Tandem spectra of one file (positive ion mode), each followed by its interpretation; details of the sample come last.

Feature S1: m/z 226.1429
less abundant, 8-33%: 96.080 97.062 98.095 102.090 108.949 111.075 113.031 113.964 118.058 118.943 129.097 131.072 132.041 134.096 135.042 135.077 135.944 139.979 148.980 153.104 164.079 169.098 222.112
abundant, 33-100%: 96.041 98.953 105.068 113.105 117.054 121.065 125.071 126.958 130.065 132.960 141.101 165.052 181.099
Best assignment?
Ion formula probably C12H20NO3+. Much of the strong signal is not assigned to this ion. Eluted at 1.6 min.

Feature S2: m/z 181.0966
low abundance, 0-8%: 96.080 [C6H10N+ (loss of C3H3NO2)] 96.912 96.975 98.057 98.102 101.949 102.929 105.072 107.059 [C6H7N2+ (loss of C3H6O2)] 108.079 [C7H10N+ (loss of C2H3NO2)] 109.099 [C8H13+ (loss of CN2O2)] 113.964 114.944 114.973 115.052 117.089 118.941 119.071 124.970 126.076 126.966 127.959 130.066 134.031 136.929 142.064 152.053 155.115 175.114 178.133
less abundant, 8-33%: 100.931 116.968 153.100 [C8H13N2O+ (loss of CO)]
abundant, 33-100%: 97.966 125.069 [C6H9N2O+ (loss of C3H4O)] 181.096 [precursor]
Annotation?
Ion formula probably C9H13N2O2+. Estimated probability 0.60. Eluted at 3.3 min.

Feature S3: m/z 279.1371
low abundance, 0-8%: 96.078 [C6H10N+] 98.095 [C6H12N+] 140.033 [C6H6NO3+] 140.079 147.112 [C6H15N2O2+] 149.021 [C8H5O3+] 206.155 279.135 [precursor]
less abundant, 8-33%: 98.057 110.068 112.076 [C6H10NO+] 116.033 [C4H6NO3+] 116.068 [C5H10NO2+] 120.046 [C4H10NOS+] 120.078 [C8H10N+] 126.091 [C7H12NO+] 129.072 [C7H13S+] 132.101 [C6H14NO2+] 146.098 [C7H16NS+] 148.043 155.087 [C9H15S+] 158.095 168.103 175.117 202.072 203.086 216.105 [C10H18NO2S+ (loss of CH5NO2)] 217.107 220.088 233.130 [C10H21N2O2S+ (loss of CH2O2)] 235.112 [C9H19N2O3S+ (loss of C2H4O)] 254.145 262.110 [C11H20NO4S+ (loss of NH3)]
abundant, 33-100%: 103.019 [C4H7OS+] 130.085 [C6H12NO2+] 144.100 [C7H14NO2+]
Annotation?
Ion formula probably C11H23N2O4S+. This scan alone may not settle the call. Estimated probability 0.73. Eluted at 3.4 min.

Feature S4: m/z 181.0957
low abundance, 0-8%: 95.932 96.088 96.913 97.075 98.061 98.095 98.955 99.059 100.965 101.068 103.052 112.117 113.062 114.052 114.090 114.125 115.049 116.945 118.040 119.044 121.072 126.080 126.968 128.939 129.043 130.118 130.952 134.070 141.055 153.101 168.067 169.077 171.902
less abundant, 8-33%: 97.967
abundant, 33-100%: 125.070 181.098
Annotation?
Formula candidates: C9H13N2O2+, score 0.33. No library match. Eluted at 3.5 min.

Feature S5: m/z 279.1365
low abundance, 0-8%: 98.021 98.095 [C6H12N+] 104.023 105.016 [C3H5O4+] 105.034 110.070 120.046 [C4H10NOS+] 126.090 [C7H12NO+] 128.105 129.100 131.088 132.083 [C6H14NS+] 145.103 160.079 [C7H14NOS+] 168.102 [C9H14NO2+] 170.061 188.110 [C9H18NOS+ (loss of C2H5NO3)] 191.085 192.092 201.047 217.110 220.087 231.134 [C10H19N2O4+ (loss of CH4S)] 233.130 [C10H21N2O2S+ (loss of CH2O2)] 279.137 [precursor]
less abundant, 8-33%: 112.073 [C6H10NO+] 116.033 [C4H6NO3+] 120.080 [C8H10N+] 132.101 [C6H14NO2+] 146.099 [C7H16NS+] 148.042 [C5H10NO2S+] 216.105 [C10H18NO2S+ (loss of CH5NO2)] 262.110 [C11H20NO4S+ (loss of NH3)]
abundant, 33-100%: 103.019 [C4H7OS+] 130.085 [C6H12NO2+] 144.101 [C7H14NO2+]
Identity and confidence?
Ion formula probably C11H23N2O4S+. This scan alone may not settle the call. Estimated probability 0.72. Eluted at 3.5 min.

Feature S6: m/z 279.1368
low abundance, 0-8%: 98.095 [C6H12N+] 104.022 105.016 [C3H5O4+] 105.035 [C4H9OS+] 110.070 112.074 [C6H10NO+] 116.033 [C4H6NO3+] 120.046 [C4H10NOS+] 120.079 [C8H10N+] 126.090 [C7H12NO+] 131.088 132.083 145.104 148.042 160.080 168.102 [C9H14NO2+] 188.110 [C9H18NOS+ (loss of C2H5NO3)] 190.108 231.134 233.131 [C10H21N2O2S+ (loss of CH2O2)] 263.114 279.137 [precursor]
less abundant, 8-33%: 132.100 [C6H14NO2+] 146.098 [C7H16NS+] 216.105 [C10H18NO2S+ (loss of CH5NO2)] 262.110 [C11H20NO4S+ (loss of NH3)]
abundant, 33-100%: 103.020 [C4H7OS+] 130.085 [C6H12NO2+] 144.101 [C7H14NO2+]
Identity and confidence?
Ion formula probably C11H23N2O4S+. This scan alone may not settle the call. Estimated probability 0.68. Eluted at 3.6 min.

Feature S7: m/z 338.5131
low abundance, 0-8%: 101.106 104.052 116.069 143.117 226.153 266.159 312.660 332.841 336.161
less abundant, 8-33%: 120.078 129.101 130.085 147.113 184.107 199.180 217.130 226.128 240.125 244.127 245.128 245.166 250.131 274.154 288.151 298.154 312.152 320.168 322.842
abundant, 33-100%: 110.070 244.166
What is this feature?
Fragments with one fitting formula: 116.069 C5H10NO2+, 101.106 C5H13N2+. Formula: undetermined. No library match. Eluted at 3.7 min.

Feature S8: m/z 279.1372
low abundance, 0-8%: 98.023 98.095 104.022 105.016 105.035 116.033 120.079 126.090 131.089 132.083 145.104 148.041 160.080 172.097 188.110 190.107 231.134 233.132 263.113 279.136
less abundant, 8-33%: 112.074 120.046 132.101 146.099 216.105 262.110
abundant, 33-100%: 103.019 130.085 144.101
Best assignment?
Mass differences fit NH3 to 262.110. Formula candidates: C11H23N2O4S+, score 0.60. If right, neutral C11H22N2O4S, [M+H]+. If C11H23N2O4S+: main product ions: 262.110 C11H20NO4S+, 233.132 C10H21N2O2S+, 231.134 C10H19N2O4+, 216.105 C10H18NO2S+, 148.041 C5H10NO2S+, 146.099 C7H16NS+, 144.101 C7H14NO2+, 132.101 C6H14NO2+, 130.085 C6H12NO2+, 126.090 C7H12NO+, 120.046 C4H10NOS+, 116.033 C4H6NO3+, 112.074 C6H10NO+, 105.035 C4H9OS+, 105.016 C3H5O4+, 103.019 C4H7OS+, 98.095 C6H12N+, 98.023 C4H4NO2+. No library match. Eluted at 3.7 min.

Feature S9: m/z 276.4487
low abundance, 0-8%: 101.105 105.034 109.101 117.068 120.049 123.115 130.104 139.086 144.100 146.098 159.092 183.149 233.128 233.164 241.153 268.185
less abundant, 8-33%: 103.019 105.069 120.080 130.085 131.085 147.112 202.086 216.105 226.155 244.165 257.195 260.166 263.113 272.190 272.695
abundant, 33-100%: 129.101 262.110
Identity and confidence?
Formula: undetermined. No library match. Eluted at 3.9 min.

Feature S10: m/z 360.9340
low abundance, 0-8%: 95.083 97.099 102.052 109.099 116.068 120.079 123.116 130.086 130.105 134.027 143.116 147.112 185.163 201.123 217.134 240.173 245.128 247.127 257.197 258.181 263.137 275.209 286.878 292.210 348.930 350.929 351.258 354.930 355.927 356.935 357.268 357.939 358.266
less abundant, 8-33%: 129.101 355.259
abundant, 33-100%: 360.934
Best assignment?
Fragments with one fitting formula: 123.116 C9H15+, 116.068 C5H10NO2+, 102.052 C4H8NO2+, 97.099 C7H13+. Formula: undetermined. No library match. Eluted at 4.1 min.

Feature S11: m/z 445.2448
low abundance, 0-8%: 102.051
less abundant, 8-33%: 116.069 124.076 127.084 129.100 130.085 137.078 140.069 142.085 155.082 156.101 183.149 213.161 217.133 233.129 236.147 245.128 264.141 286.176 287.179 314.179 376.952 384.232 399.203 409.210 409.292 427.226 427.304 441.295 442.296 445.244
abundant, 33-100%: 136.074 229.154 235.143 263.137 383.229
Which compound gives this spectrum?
Mass differences fit C2H6O to 399.203. Fragments with one fitting formula: 116.069 C5H10NO2+. Formula: undetermined. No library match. Eluted at 6.1 min.

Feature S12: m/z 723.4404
low abundance, 0-8%: 185.165 [C10H21N2O+] 199.144 [C10H19N2O2+] 231.149 [C14H19N2O+] 265.154 301.190 328.204 343.220 361.232 377.205 473.271 530.370 558.365 593.353
less abundant, 8-33%: 120.079 [C8H10N+] 183.149 [C10H19N2O+] 213.159 219.150 229.132 [C14H17N2O+] 231.169 [C11H23N2O3+] 248.147 342.216 346.212 376.201 395.215 431.300 460.296 465.283 494.285 592.352
abundant, 33-100%: 129.101 [C6H13N2O+] 247.144 360.228 394.212 459.295 493.280 [C28H37N4O4+] 723.443 [precursor]
What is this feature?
Ion C39H59N6O7+, likely [M+H]+ of C39H58N6O7; structure open. Estimated probability 0.77. Eluted at 7.5 min.

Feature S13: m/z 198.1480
low abundance, 0-8%: 114.089 [C6H12NO+ (loss of C5H8O)] 155.058
less abundant, 8-33%: 95.049 [C6H7O+] 96.080 [C6H10N+] 97.054 97.098 102.090 [C5H12NO+ (loss of C6H8O)] 103.074 [C5H11O2+ (loss of C6H9N)] 103.091 107.046 [C7H7O+ (loss of C4H13NO)] 107.084 [C8H11+ (loss of C3H9NO2)] 108.080 [C7H10N+ (loss of C4H10O2)] 111.050 112.067 115.094 115.983 123.088 124.944 124.965 127.114 128.950 135.027 146.959 153.003 171.092 181.072 198.149 [precursor]
abundant, 33-100%: 98.096 [C6H12N+] 110.059 [C6H8NO+ (loss of C5H12O)] 111.066 126.091 [C7H12NO+ (loss of C4H8O)] 127.091
What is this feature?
Ion C11H20NO2+, likely [M+H]+ of C11H19NO2; structure open. Estimated probability 0.78. Eluted at 8.9 min.

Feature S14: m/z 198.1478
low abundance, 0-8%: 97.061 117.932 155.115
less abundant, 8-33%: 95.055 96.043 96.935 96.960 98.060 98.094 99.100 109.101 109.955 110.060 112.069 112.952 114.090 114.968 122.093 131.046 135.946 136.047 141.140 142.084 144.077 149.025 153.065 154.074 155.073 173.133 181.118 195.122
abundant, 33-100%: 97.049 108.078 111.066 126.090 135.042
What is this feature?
Ion C11H20NO2+, likely [M+H]+ of C11H19NO2; structure open. Much of the strong signal is not assigned to this ion. Eluted at 9.0 min.

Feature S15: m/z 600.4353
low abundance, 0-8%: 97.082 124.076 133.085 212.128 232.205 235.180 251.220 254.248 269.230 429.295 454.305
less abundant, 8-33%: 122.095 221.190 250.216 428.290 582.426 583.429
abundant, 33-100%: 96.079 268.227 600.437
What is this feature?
Mass differences fit H2O to 582.426. Formula candidates: C33H63NO6P+, score 0.59; C40H58NO3+, score 0.31; C35H58N3O5+, score 0.09. If right, neutral C33H62NO6P, [M+H]+. If C33H63NO6P+: fragments: 582.426 C33H61NO5P+, 454.305 C25H45NO4P+, 428.290 C23H43NO4P+, 268.227 C16H30NO2+, 250.216 C16H28NO+, 232.205 C16H26N+, 221.190 C15H25O+, 212.128 C11H18NO3+, 122.095 C8H12N+, 96.079 C6H10N+. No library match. Eluted at 9.2 min.

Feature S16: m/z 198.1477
low abundance, 0-8%: 97.967 104.061 113.938 114.967 115.097 118.985 126.053 [C6H8NO2+ (loss of C5H12)] 130.978 138.023 142.087 143.069 165.070 172.092 178.011
less abundant, 8-33%: 95.048 [C6H7O+] 96.042 [C5H6NO+] 103.053 [C8H7+ (loss of C3H13NO2)] 106.073 108.078 [C7H10N+ (loss of C4H10O2)] 112.067 112.974 113.979 114.091 [C6H12NO+ (loss of C5H8O)] 117.932 126.966 127.978 128.035 143.996 171.987 176.997 177.994
abundant, 33-100%: 98.095 [C6H12N+] 105.068 [C8H9+ (loss of C3H11NO2)] 110.059 [C6H8NO+ (loss of C5H12O)] 111.067 126.090 [C7H12NO+ (loss of C4H8O)]
Best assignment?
Ion formula probably C11H20NO2+. Estimated probability 0.90. Eluted at 9.3 min.

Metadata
Species: Xenorhabdus
Mass spectrometer: impact
Preparation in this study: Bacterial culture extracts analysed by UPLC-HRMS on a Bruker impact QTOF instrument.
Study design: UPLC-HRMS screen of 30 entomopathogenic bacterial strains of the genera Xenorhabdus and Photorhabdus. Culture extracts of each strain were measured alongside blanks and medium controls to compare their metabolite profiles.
Data set: Xenorhabdus Photorhabdus GoetheUni
Tags: Xenorhabdus, Photorhabus
